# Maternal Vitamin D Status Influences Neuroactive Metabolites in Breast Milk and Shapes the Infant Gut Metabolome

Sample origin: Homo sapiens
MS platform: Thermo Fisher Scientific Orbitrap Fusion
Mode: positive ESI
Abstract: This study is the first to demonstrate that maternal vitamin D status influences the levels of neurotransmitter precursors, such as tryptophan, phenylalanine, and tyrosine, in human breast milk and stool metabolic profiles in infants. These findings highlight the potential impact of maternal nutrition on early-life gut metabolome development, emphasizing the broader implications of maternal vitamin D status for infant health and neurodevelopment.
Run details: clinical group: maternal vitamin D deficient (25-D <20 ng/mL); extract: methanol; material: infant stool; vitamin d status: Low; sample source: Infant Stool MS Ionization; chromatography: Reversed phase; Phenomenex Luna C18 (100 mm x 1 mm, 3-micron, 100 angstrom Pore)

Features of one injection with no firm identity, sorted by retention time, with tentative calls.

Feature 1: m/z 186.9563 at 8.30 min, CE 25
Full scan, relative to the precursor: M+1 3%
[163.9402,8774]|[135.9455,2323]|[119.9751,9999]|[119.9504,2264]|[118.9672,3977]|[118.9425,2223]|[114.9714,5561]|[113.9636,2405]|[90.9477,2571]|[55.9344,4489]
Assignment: Reads as inorganic or metal-containing ion. Confidence 0.80.

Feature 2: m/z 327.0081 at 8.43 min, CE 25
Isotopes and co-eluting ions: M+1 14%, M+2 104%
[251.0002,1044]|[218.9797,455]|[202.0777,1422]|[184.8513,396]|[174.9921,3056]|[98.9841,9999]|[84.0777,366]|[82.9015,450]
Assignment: Tentative composition C9H19Cl3O4P+. Confidence 0.80.
Candidates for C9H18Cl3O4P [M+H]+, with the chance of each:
Tris(2-chloropropyl) phosphate, CC(Cl)COP(=O)(OCC(C)Cl)OCC(C)Cl (0.22)
Tris(1-chloro-2-propyl)phosphate, CC(CCl)OP(=O)(OC(C)CCl)OC(C)CCl (0.17)
bis(1-chloropropan-2-yl) 2-chloropropyl phosphate, CC(Cl)COP(=O)(OC(C)CCl)OC(C)CCl (0.06)
1-chloropropan-2-yl bis(2-chloropropyl) phosphate, CC(Cl)COP(=O)(OCC(C)Cl)OC(C)CCl (0.04)
Tris(3-chloropropyl) phosphate, O=P(OCCCCl)(OCCCCl)OCCCCl (0.04)
not listed (0.47)

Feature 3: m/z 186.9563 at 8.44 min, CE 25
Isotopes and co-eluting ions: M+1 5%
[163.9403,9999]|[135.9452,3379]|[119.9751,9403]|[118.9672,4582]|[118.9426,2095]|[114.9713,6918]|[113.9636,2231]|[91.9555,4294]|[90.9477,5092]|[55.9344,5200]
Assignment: Reads as inorganic or metal-containing ion. Confidence 0.80.

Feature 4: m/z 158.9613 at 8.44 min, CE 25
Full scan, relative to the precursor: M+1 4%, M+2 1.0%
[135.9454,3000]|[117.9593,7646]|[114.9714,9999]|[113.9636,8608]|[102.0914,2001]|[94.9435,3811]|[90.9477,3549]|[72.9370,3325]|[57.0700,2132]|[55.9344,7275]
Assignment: Reads as inorganic or metal-containing ion. Confidence 0.80.

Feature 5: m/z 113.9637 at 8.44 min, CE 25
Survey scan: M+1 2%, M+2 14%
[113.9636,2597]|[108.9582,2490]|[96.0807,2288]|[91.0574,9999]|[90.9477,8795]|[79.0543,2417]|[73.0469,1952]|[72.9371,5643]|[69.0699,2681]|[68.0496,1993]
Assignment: No formula scored well. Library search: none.

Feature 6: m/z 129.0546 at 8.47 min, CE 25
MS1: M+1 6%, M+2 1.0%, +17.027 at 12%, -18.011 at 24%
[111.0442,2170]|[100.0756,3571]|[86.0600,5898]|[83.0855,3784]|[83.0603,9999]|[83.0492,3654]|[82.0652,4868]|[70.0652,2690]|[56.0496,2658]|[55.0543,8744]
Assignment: Precursor loses H2O to 111.0442, CH2O2 to 83.0492, C2H2O3 to 55.0543. Low-mass fragments fit 111.0442 C6H7O2+, 83.0603 C4H7N2+, 83.0492 C5H7O+, 56.0496 C3H6N+, 55.0543 C4H7+. No formula scored well. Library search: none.

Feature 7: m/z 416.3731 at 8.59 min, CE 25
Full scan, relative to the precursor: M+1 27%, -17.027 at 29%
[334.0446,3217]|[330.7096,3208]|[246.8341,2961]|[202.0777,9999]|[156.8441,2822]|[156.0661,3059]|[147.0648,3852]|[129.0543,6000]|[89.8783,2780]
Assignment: Tentative composition C24H50NO4+.

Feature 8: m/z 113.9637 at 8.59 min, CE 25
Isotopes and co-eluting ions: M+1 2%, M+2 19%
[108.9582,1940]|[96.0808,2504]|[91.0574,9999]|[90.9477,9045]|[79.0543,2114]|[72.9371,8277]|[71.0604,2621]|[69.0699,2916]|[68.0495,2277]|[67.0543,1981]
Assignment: No formula scored well. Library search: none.

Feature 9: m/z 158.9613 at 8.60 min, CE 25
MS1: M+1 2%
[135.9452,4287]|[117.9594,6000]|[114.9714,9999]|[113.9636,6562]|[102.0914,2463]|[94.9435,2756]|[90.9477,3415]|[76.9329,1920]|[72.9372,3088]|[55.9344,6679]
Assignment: Reads as inorganic or metal-containing ion. Confidence 0.80.

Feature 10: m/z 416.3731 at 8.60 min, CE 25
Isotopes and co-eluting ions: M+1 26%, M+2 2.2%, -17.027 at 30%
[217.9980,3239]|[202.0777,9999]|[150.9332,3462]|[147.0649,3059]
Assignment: Tentative composition C24H50NO4+. This scan alone may not settle the call.

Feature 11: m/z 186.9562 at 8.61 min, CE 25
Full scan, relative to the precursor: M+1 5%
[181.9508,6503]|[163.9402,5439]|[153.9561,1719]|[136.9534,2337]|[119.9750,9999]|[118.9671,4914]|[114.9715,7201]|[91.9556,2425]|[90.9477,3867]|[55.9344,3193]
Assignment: Reads as inorganic or metal-containing ion. Confidence 0.80.

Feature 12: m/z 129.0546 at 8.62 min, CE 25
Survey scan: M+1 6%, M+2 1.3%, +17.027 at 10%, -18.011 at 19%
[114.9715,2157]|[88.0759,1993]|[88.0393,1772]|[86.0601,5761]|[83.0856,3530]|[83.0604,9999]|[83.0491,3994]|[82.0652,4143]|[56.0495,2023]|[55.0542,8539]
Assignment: Precursor loses CH2O2 to 83.0491, C2H2O3 to 55.0542. Low-mass fragments fit 88.0393 C3H6NO2+, 83.0604 C4H7N2+, 83.0491 C5H7O+, 56.0495 C3H6N+, 55.0542 C4H7+. No formula scored well. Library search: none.

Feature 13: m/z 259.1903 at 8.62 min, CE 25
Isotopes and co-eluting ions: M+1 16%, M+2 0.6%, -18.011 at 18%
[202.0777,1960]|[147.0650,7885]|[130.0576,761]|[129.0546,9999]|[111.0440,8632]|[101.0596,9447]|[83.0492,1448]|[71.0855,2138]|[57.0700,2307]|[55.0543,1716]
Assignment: Likely Mono(2-ethylhexyl) adipate, CCCCC(CC)COC(=O)CCCCC(=O)O or a close isomer (C14H26O4, [M+H]+). Confidence 0.83.
Assigned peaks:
55.0543 C4H7+
57.0700 C4H9+
71.0855 C5H11+
83.0492 C5H7O+
101.0596 C5H9O2+
111.0440 C6H7O2+
129.0546 C6H9O3+
147.0650 C6H11O4+
Candidates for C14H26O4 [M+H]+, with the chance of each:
Mono(2-ethylhexyl) adipate, CCCCC(CC)COC(=O)CCCCC(=O)O (0.20)
Diisobutyl adipate, CC(C)COC(=O)CCCCC(=O)OCC(C)C (0.04)
not listed (0.76)

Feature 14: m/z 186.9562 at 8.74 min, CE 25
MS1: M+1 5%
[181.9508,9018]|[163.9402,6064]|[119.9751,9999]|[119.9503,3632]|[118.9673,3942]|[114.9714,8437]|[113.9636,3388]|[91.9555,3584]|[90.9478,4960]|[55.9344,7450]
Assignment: Reads as inorganic or metal-containing ion. Confidence 0.80.

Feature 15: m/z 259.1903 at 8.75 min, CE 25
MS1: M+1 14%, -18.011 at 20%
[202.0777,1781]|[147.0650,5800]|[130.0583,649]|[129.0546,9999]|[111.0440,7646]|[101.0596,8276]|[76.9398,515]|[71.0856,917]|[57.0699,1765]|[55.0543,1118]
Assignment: Likely Mono(2-ethylhexyl) adipate, CCCCC(CC)COC(=O)CCCCC(=O)O or a close isomer (C14H26O4, [M+H]+). Confidence 0.82.
Assigned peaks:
55.0543 C4H7+
57.0699 C4H9+
71.0856 C5H11+
101.0596 C5H9O2+
111.0440 C6H7O2+
129.0546 C6H9O3+
147.0650 C6H11O4+
Candidates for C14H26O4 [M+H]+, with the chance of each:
Mono(2-ethylhexyl) adipate, CCCCC(CC)COC(=O)CCCCC(=O)O (0.20)
Diisobutyl adipate, CC(C)COC(=O)CCCCC(=O)OCC(C)C (0.04)
not listed (0.76)
